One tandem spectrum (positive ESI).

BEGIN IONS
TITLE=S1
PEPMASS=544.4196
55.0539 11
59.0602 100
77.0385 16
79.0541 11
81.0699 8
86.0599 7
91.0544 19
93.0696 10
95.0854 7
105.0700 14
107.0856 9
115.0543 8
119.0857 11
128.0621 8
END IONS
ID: Small ions: 119.0857 C9H11+, 115.0543 C9H7+, 107.0856 C8H11+, 105.0700 C8H9+, 95.0854 C7H11+, 93.0696 C7H9+, 91.0544 C7H7+, 86.0599 C4H8NO+, 81.0699 C6H9+, 79.0541 C6H7+, 77.0385 C6H5+, 59.0602 C2H7N2+, 55.0539 C4H7+. Possible markers: 91.0544 (benzyl or tropylium). Elutes at 636 s.

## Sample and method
Source given for the study: Water
Study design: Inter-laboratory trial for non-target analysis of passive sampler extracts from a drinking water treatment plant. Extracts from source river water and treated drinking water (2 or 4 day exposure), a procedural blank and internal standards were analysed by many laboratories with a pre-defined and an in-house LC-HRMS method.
Material: drinking water passive sampler extract
Method: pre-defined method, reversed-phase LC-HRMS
